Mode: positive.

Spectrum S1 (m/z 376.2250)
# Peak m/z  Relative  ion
86.0963  480  C5H12N+
116.0695  230  C5H10NO2+
120.0814  697  C8H10N+
217.1374  644
229.1549  842  C11H21N2O3+ loss of C9H9NO
233.1619  183
245.1318  997  C19H17+ loss of CH13N3O4
245.1878  278
374.1713  153
376.2254  999  C20H30N3O4+ precursor
Annotation?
Ion formula probably C20H30N3O4+. A better scan would help confirm this. Estimated probability 0.73. Observed at 208 s.
Chance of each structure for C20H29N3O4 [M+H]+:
- Phe-Pro-Ile, CCC(C)C(NC(=O)C1CCCN1C(=O)C(N)Cc1ccccc1)C(=O)O, p=0.24
- CC(C)C(NC(=O)C1CCN(C(=O)C(N)Cc2ccccc2)CC1)C(=O)O, p=0.08
- something else, p=0.68

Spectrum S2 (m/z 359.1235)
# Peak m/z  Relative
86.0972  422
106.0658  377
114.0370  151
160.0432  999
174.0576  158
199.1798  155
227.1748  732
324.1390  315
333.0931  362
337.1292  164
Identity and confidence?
By mass alone: 106.0658 C7H8N+, 86.0972 C5H12N+. Possible markers: 86.0972 (leucine or isoleucine immonium). Observed at 208 s.

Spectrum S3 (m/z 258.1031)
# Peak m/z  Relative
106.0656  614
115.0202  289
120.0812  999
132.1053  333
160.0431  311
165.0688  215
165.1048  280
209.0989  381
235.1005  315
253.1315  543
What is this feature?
By mass alone: 120.0812 C8H10N+, 106.0656 C7H8N+. Possible markers: 120.0812 (phenylalanine immonium). Observed at 211 s.

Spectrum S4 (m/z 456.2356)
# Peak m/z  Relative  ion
86.0961  175  C5H12N+
116.0708  999  C5H10NO2+
136.0757  82  C8H10NO+
196.1018  78
214.1086  101  C10H16NO4+
215.1417  90  C15H19O+
229.1549  134
313.1736  85
341.1682  378
456.2359  128  C19H39NO9P+ precursor
Identity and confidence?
Ion formula probably C19H39NO9P+. The call may need more than this one scan. Estimated probability 0.53. Observed at 212 s.

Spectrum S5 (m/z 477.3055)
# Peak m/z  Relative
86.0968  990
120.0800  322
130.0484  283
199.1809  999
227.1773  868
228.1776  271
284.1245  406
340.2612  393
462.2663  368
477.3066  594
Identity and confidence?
By mass alone: 86.0968 C5H12N+. Possible markers: 86.0968 (leucine or isoleucine immonium). Observed at 212 s.

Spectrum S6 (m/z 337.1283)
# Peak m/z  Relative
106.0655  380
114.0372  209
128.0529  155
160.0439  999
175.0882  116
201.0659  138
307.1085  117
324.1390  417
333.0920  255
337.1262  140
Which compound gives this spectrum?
By mass alone: 106.0655 C7H8N+. Observed at 215 s.

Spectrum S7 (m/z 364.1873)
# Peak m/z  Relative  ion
116.0704  377  C5H10NO2+
120.0797  196  C8H10N+
160.0426  872
207.1136  190  C11H15N2O2+ loss of C7H11NO3
239.1375  377  C12H19N2O3+ loss of C6H7NO2
320.2016  285
323.1026  405
336.1910  874  C17H26N3O4+ loss of CO
362.2025  329
364.1847  999  C18H26N3O5+ precursor
Which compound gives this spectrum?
Ion formula probably C18H26N3O5+. A better scan would help confirm this. Estimated probability 0.88. Observed at 215 s.

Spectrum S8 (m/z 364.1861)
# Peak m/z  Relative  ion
86.0956  212  C5H12N+
116.0714  761  C5H10NO2+
160.0432  452
193.1324  228  C11H17N2O+ loss of C7H9NO4
221.1343  189  C17H17+ loss of CH9N3O5
239.1433  245  C17H19O+ loss of CH7N3O4
336.1923  836  C17H26N3O4+ loss of CO
337.2019  273
362.2090  185
364.1866  999  C18H26N3O5+ precursor
What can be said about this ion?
Ion formula probably C18H26N3O5+. A better scan would help confirm this. Estimated probability 0.90. Observed at 216 s.

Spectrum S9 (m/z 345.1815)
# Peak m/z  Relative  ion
81.0693  46  C6H9+
86.0967  72  C5H12N+
131.0481  51  C9H7O+
160.0413  78
200.1107  40
202.1230  537  C13H16NO+ loss of C6H9NO3
203.1238  68
230.1190  999  C14H16NO2+ loss of C5H9NO2
231.1196  180
291.1971  42
What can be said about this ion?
C19H25N2O4+; most likely C19H24N2O4 as [M+H]+. No structure assigned. Estimated probability 0.71. Observed at 223 s.
Chance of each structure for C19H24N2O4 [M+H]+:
- CC(C)C(NC(=O)C=Cc1ccccc1)C(=O)N1CCCC1C(=O)O, p=0.16
- O=C(O)C1CCCN1C(=O)C1CCCN1C(=O)CCc1ccccc1 (in silico), p=0.07
- something else, p=0.77

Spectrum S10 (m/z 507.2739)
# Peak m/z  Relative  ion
120.0824  27
126.0227  85  C2H8NO3S+
144.1030  35  C7H14NO2+
203.1441  40
221.1544  105  C14H21O2+
229.1557  53  C11H21N2O3+
381.2757  34
382.2596  213
383.2617  41
507.2729  999  C23H43N2O8S+ precursor
What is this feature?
Ion formula probably C23H43N2O8S+. Estimated probability 0.54. Observed at 224 s.
Chance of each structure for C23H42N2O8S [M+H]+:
- C[N+](C)(C)CC(CC(=O)[O-])OC(=O)CCCCCCCC=CCCCC(=O)NCCS(=O)(=O)O (in silico), p=0.19
- something else, p=0.81

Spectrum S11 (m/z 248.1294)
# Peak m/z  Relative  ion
105.0690  195  C8H9+ loss of C6H9NO3
116.0703  529  C5H10NO2+ loss of C9H8O
118.0356  107
120.0777  117
126.0205  110
147.1186  88
163.1144  85
202.1223  168  C13H16NO+ loss of CH2O2
203.1430  317
248.1273  999  C14H18NO3+ precursor
Identity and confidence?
C14H18NO3+; most likely C14H17NO3 as [M+H]+. No structure assigned. Class: Carboxylic acids and derivatives. Estimated probability 0.72. Observed at 225 s.

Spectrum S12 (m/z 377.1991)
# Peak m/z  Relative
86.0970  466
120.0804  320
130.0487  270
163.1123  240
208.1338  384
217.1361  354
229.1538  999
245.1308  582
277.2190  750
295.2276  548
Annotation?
By mass alone: 86.0970 C5H12N+. Possible markers: 86.0970 (leucine or isoleucine immonium). Observed at 226 s.

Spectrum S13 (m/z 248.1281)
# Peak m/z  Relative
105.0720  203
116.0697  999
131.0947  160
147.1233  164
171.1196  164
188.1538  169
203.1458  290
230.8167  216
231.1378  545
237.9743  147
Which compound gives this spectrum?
By mass alone: 147.1233 C5H15N4O+, 116.0697 C5H10NO2+. Observed at 227 s.

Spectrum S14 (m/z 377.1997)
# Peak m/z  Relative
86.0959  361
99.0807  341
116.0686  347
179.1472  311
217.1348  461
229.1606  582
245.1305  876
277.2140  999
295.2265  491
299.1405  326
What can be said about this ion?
By mass alone: 86.0959 C5H12N+. Possible markers: 86.0959 (leucine or isoleucine immonium). Observed at 227 s.

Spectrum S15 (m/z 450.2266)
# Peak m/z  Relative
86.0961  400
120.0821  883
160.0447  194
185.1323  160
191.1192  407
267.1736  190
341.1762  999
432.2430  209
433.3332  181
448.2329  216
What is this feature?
By mass alone: 86.0961 C5H12N+. Possible markers: 86.0961 (leucine or isoleucine immonium). Tentative formulas, best first: C20H37NO8P+, score 0.09. Observed at 229 s.

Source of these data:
Source: Mus musculus
Instrument: maXis
Method: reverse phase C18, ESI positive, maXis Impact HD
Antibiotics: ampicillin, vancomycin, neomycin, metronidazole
Treatment: high-fat diet
Genotype: Cd8a knockout
Strain: C57Bl/6
Material: feces
Health: NASH, obesity, HCC,CD8KO, ABX
Time: 11 months
Extract: ethanol-water (9:1)
Data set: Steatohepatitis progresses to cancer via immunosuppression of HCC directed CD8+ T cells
